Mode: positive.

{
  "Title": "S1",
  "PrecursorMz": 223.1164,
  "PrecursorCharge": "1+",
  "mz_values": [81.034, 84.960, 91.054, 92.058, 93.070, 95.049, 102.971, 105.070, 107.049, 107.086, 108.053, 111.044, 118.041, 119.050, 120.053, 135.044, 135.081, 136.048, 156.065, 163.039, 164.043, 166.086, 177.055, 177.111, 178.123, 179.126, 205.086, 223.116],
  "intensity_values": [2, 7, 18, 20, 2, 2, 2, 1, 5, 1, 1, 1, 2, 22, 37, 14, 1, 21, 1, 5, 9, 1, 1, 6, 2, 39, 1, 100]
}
Ion formula C12H16NO3+; adduct and structure open. What was isolated is the M+1 isotope of that ion. Eluted at 381 s.

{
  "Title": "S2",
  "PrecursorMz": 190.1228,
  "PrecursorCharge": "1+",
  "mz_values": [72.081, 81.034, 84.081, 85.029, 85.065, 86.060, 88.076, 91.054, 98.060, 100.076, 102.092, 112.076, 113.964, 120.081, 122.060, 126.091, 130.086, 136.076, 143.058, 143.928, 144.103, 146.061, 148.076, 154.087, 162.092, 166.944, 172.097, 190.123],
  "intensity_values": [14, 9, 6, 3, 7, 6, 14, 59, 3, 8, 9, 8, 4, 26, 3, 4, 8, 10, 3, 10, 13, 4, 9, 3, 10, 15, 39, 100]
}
Best ion formula, uncertain: C12H16NO+. Eluted at 369 s.
Fragment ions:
- 72.081 = C4H10N+
- 81.034 = C5H5O+
- 84.081 = C5H10N+
- 85.065 = C5H9O+
- 86.060 = C4H8NO+
- 88.076 = C4H10NO+
- 91.054 = C7H7+ (C5H9NO lost)
- 98.060 = C5H8NO+ (C7H8 lost)
- 100.076 = C5H10NO+ (C7H6 lost)
- 102.092 = C5H12NO+ (C7H4 lost)
- 112.076 = C6H10NO+ (C6H6 lost)
- 120.081 = C8H10N+ (C4H6O lost)
- 122.060 = C7H8NO+ (C5H8 lost)
- 126.091 = C7H12NO+ (C5H4 lost)
- 136.076 = C8H10NO+ (C4H6 lost)
- 146.061 = C9H8NO+ (C3H8 lost)
- 148.076 = C9H10NO+ (C3H6 lost)
- 162.092 = C10H12NO+ (C2H4 lost)
- 190.123 = C12H16NO+ (precursor)

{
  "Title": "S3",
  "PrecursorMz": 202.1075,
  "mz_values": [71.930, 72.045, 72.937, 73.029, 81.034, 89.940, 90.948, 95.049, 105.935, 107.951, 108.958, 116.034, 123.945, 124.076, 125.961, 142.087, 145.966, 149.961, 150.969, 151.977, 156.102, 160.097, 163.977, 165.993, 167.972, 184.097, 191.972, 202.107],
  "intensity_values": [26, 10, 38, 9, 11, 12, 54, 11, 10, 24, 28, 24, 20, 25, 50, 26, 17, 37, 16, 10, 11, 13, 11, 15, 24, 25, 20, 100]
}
Best ion formula, uncertain: C9H16NO4+. Some main peaks are unassigned, so the spectrum may be mixed. Eluted at 383 s.

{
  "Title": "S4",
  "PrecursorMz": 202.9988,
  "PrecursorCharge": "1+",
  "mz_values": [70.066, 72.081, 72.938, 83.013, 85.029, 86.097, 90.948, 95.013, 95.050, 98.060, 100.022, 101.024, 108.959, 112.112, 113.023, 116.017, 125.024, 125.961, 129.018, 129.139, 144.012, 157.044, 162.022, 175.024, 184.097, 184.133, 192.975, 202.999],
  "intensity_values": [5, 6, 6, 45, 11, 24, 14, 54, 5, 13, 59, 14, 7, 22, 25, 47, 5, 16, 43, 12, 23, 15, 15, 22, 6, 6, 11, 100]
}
By mass alone: 125.024 C6H5O3+. No confident formula. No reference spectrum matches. Eluted at 341 s.

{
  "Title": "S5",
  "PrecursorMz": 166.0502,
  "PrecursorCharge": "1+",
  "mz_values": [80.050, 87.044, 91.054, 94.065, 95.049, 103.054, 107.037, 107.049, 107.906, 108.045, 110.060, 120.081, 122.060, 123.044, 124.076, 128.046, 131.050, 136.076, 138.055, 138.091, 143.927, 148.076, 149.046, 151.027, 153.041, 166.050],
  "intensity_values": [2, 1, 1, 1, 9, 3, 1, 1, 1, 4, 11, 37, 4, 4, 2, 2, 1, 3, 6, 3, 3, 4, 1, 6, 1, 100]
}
Ion C8H8NO3+, likely [M+H]+ of C8H7NO3; structure open. Eluted at 385 s.
Chance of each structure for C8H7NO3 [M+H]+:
- Coixol, COc1ccc2nc(O)oc2c1 (44%)
- 5-methoxy-3H-1,3-benzoxazol-2-one, COc1ccc2oc(=O)[nH]c2c1 (11%)
- not listed (45%)
Fragment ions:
- 80.050 = C5H6N+ (C3H2O3 lost)
- 95.049 = C6H7O+ (C2HNO2 lost)
- 108.045 = C6H6NO+ (C2H2O2 lost)
- 110.060 = C6H8NO+ (C2O2 lost)
- 122.060 = C7H8NO+ (CO2 lost)
- 123.044 = C7H7O2+ (HNCO lost)
- 138.055 = C7H8NO2+ (CO lost)
- 151.027 = C7H5NO3+•
- 166.050 = C8H8NO3+ (precursor)

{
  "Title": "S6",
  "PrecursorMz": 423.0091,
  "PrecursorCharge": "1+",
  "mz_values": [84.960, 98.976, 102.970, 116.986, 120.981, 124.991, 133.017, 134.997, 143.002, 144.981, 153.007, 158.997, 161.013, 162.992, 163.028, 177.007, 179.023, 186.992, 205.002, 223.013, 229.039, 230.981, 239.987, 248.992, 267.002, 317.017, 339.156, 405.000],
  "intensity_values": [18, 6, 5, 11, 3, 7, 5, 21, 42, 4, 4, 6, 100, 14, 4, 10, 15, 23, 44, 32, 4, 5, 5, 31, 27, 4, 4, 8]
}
Likely metal adduct ion. Eluted at 339 s.

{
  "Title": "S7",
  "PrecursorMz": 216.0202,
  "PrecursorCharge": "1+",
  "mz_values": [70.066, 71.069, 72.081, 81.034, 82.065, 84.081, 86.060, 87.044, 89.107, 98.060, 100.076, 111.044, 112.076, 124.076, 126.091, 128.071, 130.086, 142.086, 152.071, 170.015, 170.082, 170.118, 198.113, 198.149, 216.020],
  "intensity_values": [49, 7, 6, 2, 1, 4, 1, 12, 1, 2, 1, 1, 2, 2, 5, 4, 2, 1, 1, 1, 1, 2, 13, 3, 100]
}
No confident formula. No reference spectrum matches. Eluted at 339 s.

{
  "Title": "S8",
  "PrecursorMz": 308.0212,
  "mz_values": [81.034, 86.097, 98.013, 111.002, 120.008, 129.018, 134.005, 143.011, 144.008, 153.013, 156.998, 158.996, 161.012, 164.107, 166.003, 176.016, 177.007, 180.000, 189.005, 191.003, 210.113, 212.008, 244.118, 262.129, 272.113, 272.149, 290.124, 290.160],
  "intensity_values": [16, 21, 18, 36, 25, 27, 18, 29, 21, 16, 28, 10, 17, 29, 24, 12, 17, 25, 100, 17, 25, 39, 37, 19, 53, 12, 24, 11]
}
Reads as calcium adduct ion (CaC9H15NO6Cl+). Eluted at 338 s.

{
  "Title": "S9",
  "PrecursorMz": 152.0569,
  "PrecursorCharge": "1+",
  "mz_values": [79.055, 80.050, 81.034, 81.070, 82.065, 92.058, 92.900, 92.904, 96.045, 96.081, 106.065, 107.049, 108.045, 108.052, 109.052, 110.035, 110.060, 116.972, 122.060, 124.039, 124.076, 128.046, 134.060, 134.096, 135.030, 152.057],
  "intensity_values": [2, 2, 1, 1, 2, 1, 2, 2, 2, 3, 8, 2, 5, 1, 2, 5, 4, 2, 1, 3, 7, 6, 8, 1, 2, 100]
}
Ion formula C5H6N5O+; adduct and structure open. Eluted at 367 s.

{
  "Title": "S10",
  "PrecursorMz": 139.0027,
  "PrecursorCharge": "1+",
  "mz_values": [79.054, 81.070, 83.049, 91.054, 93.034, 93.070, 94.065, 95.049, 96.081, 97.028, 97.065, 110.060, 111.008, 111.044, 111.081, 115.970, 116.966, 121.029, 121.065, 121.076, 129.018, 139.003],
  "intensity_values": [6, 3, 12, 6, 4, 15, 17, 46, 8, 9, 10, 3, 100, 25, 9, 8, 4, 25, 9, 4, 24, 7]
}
Ion formula C6H3O4+; adduct and structure open. Some main peaks are unassigned, so the spectrum may be mixed. Eluted at 388 s.

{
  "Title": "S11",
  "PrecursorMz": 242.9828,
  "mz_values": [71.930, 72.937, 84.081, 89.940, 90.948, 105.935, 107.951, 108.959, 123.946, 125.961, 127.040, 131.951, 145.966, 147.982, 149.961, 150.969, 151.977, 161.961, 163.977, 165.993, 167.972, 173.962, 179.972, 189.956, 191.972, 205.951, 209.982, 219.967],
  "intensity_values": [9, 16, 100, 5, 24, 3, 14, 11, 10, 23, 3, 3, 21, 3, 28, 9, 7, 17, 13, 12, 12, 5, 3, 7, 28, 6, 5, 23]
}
Likely inorganic or metal-containing ion. Eluted at 391 s.

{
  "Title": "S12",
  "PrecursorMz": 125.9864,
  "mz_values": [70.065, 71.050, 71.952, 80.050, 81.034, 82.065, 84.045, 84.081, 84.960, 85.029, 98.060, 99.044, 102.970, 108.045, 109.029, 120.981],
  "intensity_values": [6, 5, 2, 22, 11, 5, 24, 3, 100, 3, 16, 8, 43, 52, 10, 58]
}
Reads as calcium adduct ion (CaC3H4NO2+). Eluted at 386 s.

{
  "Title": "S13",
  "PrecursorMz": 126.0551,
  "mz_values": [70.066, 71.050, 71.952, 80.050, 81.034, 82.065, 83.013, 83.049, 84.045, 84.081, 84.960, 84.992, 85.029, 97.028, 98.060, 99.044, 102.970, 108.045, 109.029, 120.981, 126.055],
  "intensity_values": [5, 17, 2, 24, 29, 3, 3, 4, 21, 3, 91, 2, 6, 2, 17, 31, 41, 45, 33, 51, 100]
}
Ion C6H8NO2+, likely [M+H]+ of C6H7NO2; structure open. Eluted at 380 s.
Chance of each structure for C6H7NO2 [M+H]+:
- 4-Aminocatechol, Nc1ccc(O)c(O)c1 (9%)
- aminohydroquinone, Nc1cc(O)ccc1O (5%)
- not listed (86%)
Fragment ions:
- 70.066 = C4H8N+ (C2O2 lost)
- 71.050 = C4H7O+ (C2HNO lost)
- 80.050 = C5H6N+ (CH2O2 lost)
- 81.034 = C5H5O+ (CH3NO lost)
- 84.045 = C4H6NO+ (C2H2O lost)
- 85.029 = C4H5O2+ (C2H3N lost)
- 98.060 = C5H8NO+ (CO lost)
- 99.044 = C5H7O2+ (HCN lost)
- 108.045 = C6H6NO+ (H2O lost)
- 109.029 = C6H5O2+ (NH3 lost)
- 126.055 = C6H8NO2+ (precursor)

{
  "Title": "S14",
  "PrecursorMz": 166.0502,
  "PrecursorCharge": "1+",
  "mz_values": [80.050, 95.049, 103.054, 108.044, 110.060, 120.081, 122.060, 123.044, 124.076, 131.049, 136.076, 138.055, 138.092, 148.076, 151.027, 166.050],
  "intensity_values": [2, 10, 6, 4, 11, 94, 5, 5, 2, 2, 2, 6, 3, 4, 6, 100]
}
Ion C8H8NO3+, likely [M+H]+ of C8H7NO3; structure open. Eluted at 346 s.

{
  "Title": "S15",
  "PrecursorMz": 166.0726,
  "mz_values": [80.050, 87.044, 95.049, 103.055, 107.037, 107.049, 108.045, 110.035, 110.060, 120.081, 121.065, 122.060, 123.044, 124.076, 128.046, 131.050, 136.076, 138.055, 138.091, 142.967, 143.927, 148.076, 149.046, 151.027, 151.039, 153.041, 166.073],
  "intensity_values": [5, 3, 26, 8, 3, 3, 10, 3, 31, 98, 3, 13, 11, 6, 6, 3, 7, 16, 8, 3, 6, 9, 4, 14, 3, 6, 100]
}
Ion C6H8N5O+, likely [M+H]+ of C6H7N5O; structure open. Eluted at 395 s.

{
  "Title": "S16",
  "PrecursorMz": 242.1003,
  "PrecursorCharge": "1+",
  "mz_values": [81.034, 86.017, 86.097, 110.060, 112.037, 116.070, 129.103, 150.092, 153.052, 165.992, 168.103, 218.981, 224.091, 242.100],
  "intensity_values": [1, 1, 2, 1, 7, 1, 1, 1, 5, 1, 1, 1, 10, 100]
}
Likely pantothenic acid, CC(C)(CO)C(O)C(=O)NCCC(=O)O (C9H17NO5, [M+Na]+). Eluted at 398 s.
Chance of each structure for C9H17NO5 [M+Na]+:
- pantothenic acid, CC(C)(CO)C(O)C(=O)NCCC(=O)O (81%)
- not listed (19%)
Fragment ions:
- 81.034 = C5H5O+
- 86.097 = C5H12N+
- 110.060 = C6H8NO+
- 112.037 = C3H7NNaO2+
- 116.070 = C5H10NO2+
- 150.092 = C9H12NO+ (H5NaO4 lost)
- 153.052 = C6H10NaO3+ (C3H7NO2 lost)
- 168.103 = C9H14NO2+ (H3NaO3 lost)
- 224.091 = C9H15NNaO4+ (H2O lost)
- 242.100 = C9H17NNaO5+ (precursor)

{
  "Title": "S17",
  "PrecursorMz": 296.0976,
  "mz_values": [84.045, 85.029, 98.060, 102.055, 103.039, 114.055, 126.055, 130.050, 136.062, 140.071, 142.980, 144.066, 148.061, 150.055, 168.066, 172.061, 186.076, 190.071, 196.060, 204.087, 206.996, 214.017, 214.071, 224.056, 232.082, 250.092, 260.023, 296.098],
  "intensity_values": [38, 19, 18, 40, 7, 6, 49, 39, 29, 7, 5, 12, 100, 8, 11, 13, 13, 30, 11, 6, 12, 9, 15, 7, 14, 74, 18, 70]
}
Ion C10H18NO9+, likely [M+H]+ of C10H17NO9; structure open. Eluted at 341 s.
Chance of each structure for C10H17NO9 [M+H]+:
- O=C(O)CCC(NCC(O)C(O)C(O)C(=O)O)C(=O)O (in silico) (17%)
- not listed (83%)
Fragment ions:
- 84.045 = C4H6NO+
- 85.029 = C4H5O2+
- 98.060 = C5H8NO+
- 102.055 = C4H8NO2+
- 103.039 = C4H7O3+
- 114.055 = C5H8NO2+
- 126.055 = C6H8NO2+
- 130.050 = C5H8NO3+
- 140.071 = C7H10NO2+
- 144.066 = C6H10NO3+
- 148.061 = C5H10NO4+
- 150.055 = C8H8NO2+
- 168.066 = C8H10NO3+
- 172.061 = C7H10NO4+
- 186.076 = C8H12NO4+
- 190.071 = C7H12NO5+
- 196.060 = C9H10NO4+
- 204.087 = C8H14NO5+ (C2H4O4 lost)
- 214.071 = C9H12NO5+ (CH6O4 lost)
- 224.056 = C10H10NO5+ (H8O4 lost)
- 232.082 = C9H14NO6+ (CH2O2 + H2O lost)
- 250.092 = C9H16NO7+ (CH2O2 lost)
- 296.098 = C10H18NO9+ (precursor)

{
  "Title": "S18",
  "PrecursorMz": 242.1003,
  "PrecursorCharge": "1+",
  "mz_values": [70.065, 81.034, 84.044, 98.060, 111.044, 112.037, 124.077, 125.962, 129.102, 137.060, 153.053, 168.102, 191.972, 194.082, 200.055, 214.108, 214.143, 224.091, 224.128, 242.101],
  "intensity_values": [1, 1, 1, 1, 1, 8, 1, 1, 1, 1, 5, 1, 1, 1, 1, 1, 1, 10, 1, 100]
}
Likely pantothenic acid, CC(C)(CO)C(O)C(=O)NCCC(=O)O (C9H17NO5, [M+Na]+). Eluted at 370 s.
Chance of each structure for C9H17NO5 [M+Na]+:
- pantothenic acid, CC(C)(CO)C(O)C(=O)NCCC(=O)O (80%)
- not listed (20%)
Fragment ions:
- 70.065 = C4H8N+
- 81.034 = C5H5O+
- 84.044 = C4H6NO+
- 98.060 = C5H8NO+
- 111.044 = C6H7O2+
- 112.037 = C3H7NNaO2+
- 124.077 = C7H10NO+
- 137.060 = C8H9O2+
- 153.053 = C6H10NaO3+ (C3H7NO2 lost)
- 168.102 = C9H14NO2+ (H3NaO3 lost)
- 242.101 = C9H17NNaO5+ (precursor)

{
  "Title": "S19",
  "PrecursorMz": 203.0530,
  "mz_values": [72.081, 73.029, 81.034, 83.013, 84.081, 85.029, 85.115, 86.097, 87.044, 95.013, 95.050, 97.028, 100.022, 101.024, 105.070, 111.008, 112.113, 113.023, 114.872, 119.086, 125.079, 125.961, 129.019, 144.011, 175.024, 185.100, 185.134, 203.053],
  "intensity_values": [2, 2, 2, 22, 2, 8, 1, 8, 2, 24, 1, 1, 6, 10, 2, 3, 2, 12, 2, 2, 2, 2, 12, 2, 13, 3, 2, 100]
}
By mass alone: 129.019 C5H5O4+, 105.070 C8H9+, 87.044 C4H7O2+, 73.029 C3H5O2+. No confident formula. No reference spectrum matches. Eluted at 370 s.

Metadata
Species named by the depositors: Solanum lycopersicum
MS platform: Q Exactive
Preparation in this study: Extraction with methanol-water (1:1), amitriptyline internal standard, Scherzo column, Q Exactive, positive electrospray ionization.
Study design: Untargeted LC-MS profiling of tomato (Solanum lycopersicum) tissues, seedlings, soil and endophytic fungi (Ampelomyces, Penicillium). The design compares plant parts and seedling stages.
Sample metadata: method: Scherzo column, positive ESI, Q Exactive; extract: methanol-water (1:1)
Project: Tomato Endophyte Positive Mode
Tags: Tomato, Endophyte
